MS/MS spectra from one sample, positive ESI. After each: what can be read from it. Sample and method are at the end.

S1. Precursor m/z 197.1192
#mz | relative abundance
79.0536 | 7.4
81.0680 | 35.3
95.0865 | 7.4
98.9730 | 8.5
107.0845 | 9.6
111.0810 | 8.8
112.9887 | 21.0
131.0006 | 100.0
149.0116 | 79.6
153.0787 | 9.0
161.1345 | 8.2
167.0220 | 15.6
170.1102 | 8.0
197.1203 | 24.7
Fragments with one fitting formula: 111.0810 C7H11O+, 95.0865 C7H11+. No formula scored well. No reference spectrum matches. It comes off at 9.1 min.

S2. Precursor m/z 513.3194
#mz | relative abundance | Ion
95.0857 | 2.4 | 
98.9825 | 2.3 | 
142.0252 | 21.0 | C6H6O4+•
155.0104 | 7.3 | C3H8O5P+
173.0190 | 3.3 | 
285.2756 | 2.2 | 
341.3037 | 100.0 | C21H41O3+ (C3H9O6P lost)
342.3069 | 22.5 | 
343.3104 | 2.9 | 
374.2558 | 5.7 | 
374.7599 | 2.7 | 
477.2971 | 8.7 | C24H46O7P+ (2 H2O lost)
495.3117 | 7.3 | 
511.3408 | 4.7 | 
Tentatively the lipid LPG 18:0 (C24H49O9P, [M+H]+). It comes off at 9.1 min.

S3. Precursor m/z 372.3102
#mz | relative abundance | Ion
81.0707 | 9.2 | C6H9+
95.0856 | 12.3 | C7H11+
109.1009 | 8.6 | C8H13+
123.1160 | 9.8 | C9H15+
163.1474 | 7.9 | C12H19+
179.1794 | 7.5 | C13H23+ (C8H19NO4 lost)
245.2251 | 39.1 | C18H29+ (C3H13NO4 lost)
246.2294 | 8.5 | 
263.2360 | 100.0 | C18H31O+ (C3H11NO3 lost)
264.2385 | 18.7 | 
337.2037 | 19.8 | 
337.2723 | 28.0 | C21H37O3+ (H2O + NH3 lost)
338.2750 | 6.6 | 
355.2805 | 11.8 | 
Likely formula C21H38O4 ([M+NH4]+, ion C21H42NO4+). It comes off at 9.2 min.

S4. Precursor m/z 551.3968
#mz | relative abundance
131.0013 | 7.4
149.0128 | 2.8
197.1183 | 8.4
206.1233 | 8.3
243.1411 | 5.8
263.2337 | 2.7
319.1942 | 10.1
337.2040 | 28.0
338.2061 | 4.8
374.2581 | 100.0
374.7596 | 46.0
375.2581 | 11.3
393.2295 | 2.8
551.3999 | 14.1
Best ion formula, uncertain: C31H56N2O4P+. Another ion of the same compound would help confirm this. It comes off at 9.2 min.

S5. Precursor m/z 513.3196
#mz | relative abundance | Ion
98.9835 | 2.0 | 
142.0239 | 9.4 | 
155.0098 | 6.9 | C3H8O5P+
173.0230 | 3.0 | 
341.3040 | 100.0 | C21H41O3+ (C3H9O6P lost)
342.3074 | 23.6 | 
343.3096 | 2.8 | 
369.3313 | 2.0 | 
421.2645 | 1.8 | 
477.2963 | 10.2 | C24H46O7P+ (2 H2O lost)
495.3067 | 5.7 | C24H48O8P+ (H2O lost)
496.3052 | 1.8 | 
510.3783 | 1.8 | 
511.3991 | 2.2 | 
Likely the lipid LPG 18:0 (C24H49O9P, [M+H]+). It comes off at 9.2 min.

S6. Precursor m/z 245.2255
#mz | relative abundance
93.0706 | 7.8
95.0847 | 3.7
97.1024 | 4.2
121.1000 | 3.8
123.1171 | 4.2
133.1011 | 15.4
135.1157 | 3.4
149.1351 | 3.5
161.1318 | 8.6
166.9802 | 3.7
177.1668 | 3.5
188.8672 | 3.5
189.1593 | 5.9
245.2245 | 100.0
Best ion formula, uncertain: C18H29+. It comes off at 9.2 min.

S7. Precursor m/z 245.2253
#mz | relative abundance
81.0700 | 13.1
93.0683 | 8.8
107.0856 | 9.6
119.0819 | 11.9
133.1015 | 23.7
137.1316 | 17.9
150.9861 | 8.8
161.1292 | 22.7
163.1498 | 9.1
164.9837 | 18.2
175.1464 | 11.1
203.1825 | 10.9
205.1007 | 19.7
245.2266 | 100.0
Best ion formula, uncertain: C18H29+. It comes off at 9.2 min.

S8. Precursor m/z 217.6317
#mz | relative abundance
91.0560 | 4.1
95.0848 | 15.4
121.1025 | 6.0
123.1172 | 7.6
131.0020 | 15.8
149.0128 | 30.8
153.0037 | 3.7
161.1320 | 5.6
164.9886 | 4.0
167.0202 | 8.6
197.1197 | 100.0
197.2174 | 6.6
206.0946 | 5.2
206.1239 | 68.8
No formula scored well. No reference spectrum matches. It comes off at 9.2 min.

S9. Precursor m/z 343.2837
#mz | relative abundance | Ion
81.0700 | 26.3 | C6H9+
95.0857 | 26.3 | C7H11+
109.0996 | 24.8 | 
121.1009 | 23.9 | C9H13+
149.1298 | 29.6 | 
233.2226 | 31.1 | 
251.2361 | 100.0 | C17H31O+ (C3H8O3 lost)
252.2338 | 20.3 | 
269.2454 | 17.0 | C17H33O2+ (C3H6O2 lost)
277.2145 | 40.9 | C18H29O2+ (C2H10O2 lost)
282.2711 | 23.9 | 
325.2749 | 50.5 | C20H37O3+ (H2O lost)
326.2751 | 22.1 | 
341.3044 | 25.4 | 
Likely the lipid MG 17:1 (C20H38O4, [M+H]+). It comes off at 9.2 min.

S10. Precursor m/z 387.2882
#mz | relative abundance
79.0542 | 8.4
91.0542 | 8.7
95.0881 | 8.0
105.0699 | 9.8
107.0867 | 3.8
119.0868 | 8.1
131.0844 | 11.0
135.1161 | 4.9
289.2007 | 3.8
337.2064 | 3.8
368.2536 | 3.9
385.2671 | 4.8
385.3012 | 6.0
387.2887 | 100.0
Composition C25H39O3+; not identified further. It comes off at 9.2 min.

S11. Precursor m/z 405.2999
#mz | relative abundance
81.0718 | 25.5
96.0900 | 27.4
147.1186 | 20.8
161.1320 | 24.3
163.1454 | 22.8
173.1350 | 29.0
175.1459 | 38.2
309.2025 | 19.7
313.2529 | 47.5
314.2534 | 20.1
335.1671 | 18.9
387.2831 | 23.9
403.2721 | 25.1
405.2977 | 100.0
Tentatively the lipid MG 22:5 (C25H40O4, [M+H]+). Much of the strong signal is not assigned to this ion. It comes off at 9.3 min.

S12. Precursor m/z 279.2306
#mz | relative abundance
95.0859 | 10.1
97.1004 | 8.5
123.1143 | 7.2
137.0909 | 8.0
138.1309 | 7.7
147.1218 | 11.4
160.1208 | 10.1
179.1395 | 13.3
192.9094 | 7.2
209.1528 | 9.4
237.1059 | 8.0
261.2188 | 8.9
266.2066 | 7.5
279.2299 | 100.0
Best ion formula, uncertain: C18H31O2+. It comes off at 9.3 min.

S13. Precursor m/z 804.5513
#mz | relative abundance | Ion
146.9812 | 13.4 | 
184.0724 | 100.0 | C5H15NO4P+
185.0727 | 6.0 | 
369.3528 | 7.1 | C27H45+
484.2242 | 5.1 | 
534.2521 | 6.1 | 
621.4875 | 13.1 | 
622.4832 | 14.1 | 
745.4779 | 12.3 | C43H70O8P+ (C3H9N lost)
746.4709 | 10.7 | C42H69NO8P+ (C4H10 lost)
801.4409 | 6.8 | 
801.4880 | 5.6 | 
802.4637 | 5.1 | 
804.5519 | 60.4 | C46H79NO8P+ (precursor)
Likely the lipid PC 38:7 (C46H78NO8P, [M+H]+). It comes off at 9.3 min.

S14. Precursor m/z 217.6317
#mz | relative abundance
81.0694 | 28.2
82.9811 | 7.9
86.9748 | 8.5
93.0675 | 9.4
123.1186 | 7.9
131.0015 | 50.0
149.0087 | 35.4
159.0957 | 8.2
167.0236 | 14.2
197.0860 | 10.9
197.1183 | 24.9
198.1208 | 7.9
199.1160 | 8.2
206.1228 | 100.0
No formula scored well. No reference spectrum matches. It comes off at 9.3 min.

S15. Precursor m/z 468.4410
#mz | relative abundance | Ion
133.1037 | 2.9 | 
311.2935 | 23.5 | C20H39O2+ (C9H19NO lost)
312.2947 | 5.5 | 
328.3192 | 12.7 | C20H42NO2+ (C9H16O lost)
339.2878 | 4.6 | C21H39O3+ (C8H19N lost)
340.2906 | 3.4 | 
368.3521 | 33.9 | C23H46NO2+ (C6H12O lost)
369.3532 | 7.5 | 
370.3559 | 3.4 | 
448.2911 | 2.7 | 
448.3476 | 2.4 | 
449.3611 | 3.9 | 
465.3436 | 2.5 | 
468.4406 | 100.0 | C29H58NO3+ (precursor)
Best ion formula, uncertain: C29H58NO3+. This scan alone may not settle the call. It comes off at 9.4 min.
Structure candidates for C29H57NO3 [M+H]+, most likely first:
10% CCCCCCCCCCCCCCCCCC(=O)OCCN1C(C)(C)CC(O)CC1(C)C
3% CCCCCCCCCCCCCCCCCCOC(=O)CN1C(C)(C)CC(O)CC1(C)C
87% not listed

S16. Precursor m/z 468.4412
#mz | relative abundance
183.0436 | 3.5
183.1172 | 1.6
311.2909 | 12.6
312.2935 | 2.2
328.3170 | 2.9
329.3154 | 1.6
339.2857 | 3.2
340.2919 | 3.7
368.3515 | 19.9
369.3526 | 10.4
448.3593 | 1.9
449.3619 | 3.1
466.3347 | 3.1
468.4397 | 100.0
Best ion formula, uncertain: C29H58NO3+. It comes off at 9.4 min.

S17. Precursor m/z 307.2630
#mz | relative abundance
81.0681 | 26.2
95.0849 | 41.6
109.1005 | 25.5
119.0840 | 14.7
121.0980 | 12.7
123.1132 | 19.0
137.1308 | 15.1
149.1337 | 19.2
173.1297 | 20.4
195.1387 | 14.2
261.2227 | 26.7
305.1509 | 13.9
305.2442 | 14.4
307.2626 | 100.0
Composition C20H35O2+; not identified further. This scan alone may not settle the call. It comes off at 9.4 min.

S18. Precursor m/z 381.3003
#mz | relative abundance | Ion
81.0700 | 14.9 | C6H9+
95.0842 | 10.7 | C7H11+
111.1158 | 10.0 | C8H15+
177.1605 | 15.3 | 
191.1783 | 13.1 | C14H23+ (C9H18O4 lost)
192.1789 | 8.9 | 
271.2444 | 26.4 | 
289.2504 | 100.0 | C20H33O+ (C3H8O3 lost)
290.2524 | 27.7 | 
307.2545 | 14.9 | 
361.1779 | 10.3 | 
363.2881 | 15.5 | C23H39O3+ (H2O lost)
379.2784 | 16.2 | 
381.3005 | 72.3 | C23H41O4+ (precursor)
Tentatively the lipid MG 20:3 (C23H40O4, [M+H]+). It comes off at 9.4 min.

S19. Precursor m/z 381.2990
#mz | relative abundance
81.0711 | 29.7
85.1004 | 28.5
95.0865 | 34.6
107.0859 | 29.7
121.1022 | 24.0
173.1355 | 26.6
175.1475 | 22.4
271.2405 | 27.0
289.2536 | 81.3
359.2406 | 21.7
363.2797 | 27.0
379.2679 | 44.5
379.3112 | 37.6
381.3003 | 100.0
Composition C23H41O4+; not identified further. It comes off at 9.4 min.

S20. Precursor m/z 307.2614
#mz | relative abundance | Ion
79.0540 | 16.0 | C6H7+
81.0704 | 40.3 | C6H9+
95.0844 | 60.4 | C7H11+
109.1009 | 19.4 | C8H13+ (C12H22O2 lost)
123.1155 | 30.3 | C9H15+ (C11H20O2 lost)
131.0840 | 20.7 | 
137.1320 | 20.0 | C10H17+ (C10H18O2 lost)
149.1304 | 16.1 | 
151.1487 | 15.7 | C11H19+ (C9H16O2 lost)
161.1317 | 14.3 | C12H17+ (C8H18O2 lost)
163.1047 | 11.5 | 
243.2131 | 19.0 | 
261.2213 | 13.1 | C18H29O+ (C2H6O lost)
307.2621 | 100.0 | C20H35O2+ (precursor)
Likely formula C20H34O2 ([M+H]+, ion C20H35O2+). Class: Fatty Acyls. It comes off at 9.5 min.

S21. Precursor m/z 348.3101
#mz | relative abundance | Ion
95.0852 | 11.4 | C7H11+
112.0275 | 20.6 | 
149.0113 | 8.5 | 
223.0478 | 10.0 | 
231.1420 | 23.8 | 
239.2361 | 69.5 | C16H31O+ (C3H11NO3 lost)
240.2380 | 10.2 | 
257.2419 | 9.9 | 
313.2038 | 14.6 | 
313.2716 | 100.0 | C19H37O3+ (H2O + NH3 lost)
314.2769 | 25.2 | 
331.2130 | 21.1 | 
331.2825 | 39.8 | C19H39O4+ (NH3 lost)
332.2849 | 9.5 | 
Tentatively the lipid MG 16:0 (C19H38O4, [M+NH4]+). This scan alone may not settle the call. It comes off at 9.5 min.

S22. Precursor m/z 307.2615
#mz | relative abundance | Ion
81.0706 | 60.6 | C6H9+
95.0862 | 85.6 | C7H11+
97.0656 | 11.2 | C6H9O+
109.0994 | 24.9 | 
121.1051 | 11.0 | 
123.1181 | 30.7 | 
131.0877 | 16.7 | 
133.1020 | 12.5 | C10H13+ (C10H22O2 lost)
137.1307 | 25.4 | 
149.1284 | 13.5 | 
163.1454 | 15.5 | 
243.2093 | 13.5 | C18H27+ (C2H8O2 lost)
261.2172 | 24.7 | 
307.2631 | 100.0 | C20H35O2+ (precursor)
Tentatively the lipid FA 18:3 ethyl ester (C20H34O2, [M+H]+). This scan alone may not settle the call. It comes off at 9.5 min.

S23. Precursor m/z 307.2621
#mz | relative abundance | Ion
81.0706 | 18.7 | C6H9+
91.0519 | 9.3 | 
93.0689 | 10.2 | C7H9+
95.0850 | 30.8 | C7H11+
107.0853 | 11.4 | C8H11+
109.1005 | 14.6 | C8H13+ (C12H22O2 lost)
123.1169 | 14.0 | C9H15+ (C11H20O2 lost)
135.1173 | 8.4 | C10H15+ (C10H20O2 lost)
137.1304 | 14.4 | 
147.1141 | 14.4 | 
177.1244 | 11.4 | 
243.2111 | 12.1 | C18H27+ (C2H8O2 lost)
261.2190 | 13.7 | C18H29O+ (C2H6O lost)
307.2642 | 100.0 | C20H35O2+ (precursor)
Tentatively the lipid FA 18:3 ethyl ester (C20H34O2, [M+H]+). It comes off at 9.5 min.

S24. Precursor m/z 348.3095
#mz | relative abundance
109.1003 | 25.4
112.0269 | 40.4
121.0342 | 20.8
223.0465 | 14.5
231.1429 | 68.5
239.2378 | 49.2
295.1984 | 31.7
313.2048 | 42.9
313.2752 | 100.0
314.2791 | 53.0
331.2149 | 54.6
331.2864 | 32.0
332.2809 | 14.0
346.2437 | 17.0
Composition C19H42NO4+; not identified further. This scan alone may not settle the call. It comes off at 9.5 min.

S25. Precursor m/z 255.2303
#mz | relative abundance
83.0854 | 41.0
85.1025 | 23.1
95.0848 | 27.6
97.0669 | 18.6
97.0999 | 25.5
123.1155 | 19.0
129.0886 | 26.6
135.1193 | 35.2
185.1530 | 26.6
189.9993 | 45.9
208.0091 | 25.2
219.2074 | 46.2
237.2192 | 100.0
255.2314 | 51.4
Composition C16H31O2+; not identified further. It comes off at 9.5 min.

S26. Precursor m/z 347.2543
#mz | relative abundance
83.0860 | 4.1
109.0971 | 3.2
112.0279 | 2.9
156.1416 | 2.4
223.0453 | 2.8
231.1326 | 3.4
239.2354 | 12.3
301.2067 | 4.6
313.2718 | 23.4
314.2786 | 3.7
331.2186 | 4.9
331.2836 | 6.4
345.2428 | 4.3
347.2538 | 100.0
Fragments with one fitting formula: 83.0860 C6H11+. No formula scored well. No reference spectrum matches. It comes off at 9.5 min.

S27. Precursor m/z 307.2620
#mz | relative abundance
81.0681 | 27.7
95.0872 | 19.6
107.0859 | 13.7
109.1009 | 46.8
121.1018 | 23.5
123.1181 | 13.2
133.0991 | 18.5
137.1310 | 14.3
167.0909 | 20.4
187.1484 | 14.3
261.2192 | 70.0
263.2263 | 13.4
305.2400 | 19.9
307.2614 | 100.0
Composition C20H35O2+; not identified further. It comes off at 9.5 min.

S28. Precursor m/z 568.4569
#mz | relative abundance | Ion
81.0705 | 1.8 | 
123.1157 | 14.6 | C9H15+
221.1502 | 1.3 | 
311.2936 | 23.8 | C20H39O2+
312.2966 | 7.1 | 
328.3180 | 1.4 | 
368.3504 | 67.4 | C23H46NO2+
369.3555 | 20.3 | 
370.3580 | 2.4 | 
394.3679 | 3.4 | C25H48NO2+ (C8H14O4 lost)
565.2712 | 6.5 | 
565.3735 | 1.4 | 
566.3668 | 1.4 | 
568.4569 | 100.0 | C33H62NO6+ (precursor)
Likely formula C33H61NO6 ([M+H]+, ion C33H62NO6+). It comes off at 9.6 min.
Structure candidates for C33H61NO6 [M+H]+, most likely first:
22% CCCCCCCCCCCCCCCCCC(=O)OCCN1C(C)(C)CC(OC(=O)CCC(=O)O)CC1(C)C (in silico)
78% not listed

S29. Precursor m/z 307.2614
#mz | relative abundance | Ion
81.0704 | 35.1 | C6H9+
95.0856 | 27.6 | C7H11+
109.1007 | 15.3 | C8H13+ (C12H22O2 lost)
125.0954 | 6.5 | C8H13O+ (C12H22O lost)
137.1305 | 20.2 | 
149.0973 | 6.1 | 
159.1162 | 11.6 | C12H15+ (C8H20O2 lost)
163.1472 | 6.1 | C12H19+ (C8H16O2 lost)
177.1619 | 8.0 | 
187.1448 | 6.3 | 
243.2080 | 11.6 | 
261.2190 | 19.2 | C18H29O+ (C2H6O lost)
262.2298 | 7.5 | C18H30O+•
307.2610 | 100.0 | C20H35O2+ (precursor)
Tentatively the lipid FA 18:3 ethyl ester (C20H34O2, [M+H]+). It comes off at 9.6 min.

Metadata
Organism: Mus musculus
MS platform: maXis
Study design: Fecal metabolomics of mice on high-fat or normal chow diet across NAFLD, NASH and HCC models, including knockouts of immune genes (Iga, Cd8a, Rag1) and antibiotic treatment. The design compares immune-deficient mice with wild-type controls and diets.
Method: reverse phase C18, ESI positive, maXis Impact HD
Strain: C57Bl/6
Material: feces
Extract: ethanol-water (9:1)
Antibiotics: none
Health: NASH, obesity, HCC
Treatment: high-fat diet
Genotype: wild type
Time: 11 months
Project: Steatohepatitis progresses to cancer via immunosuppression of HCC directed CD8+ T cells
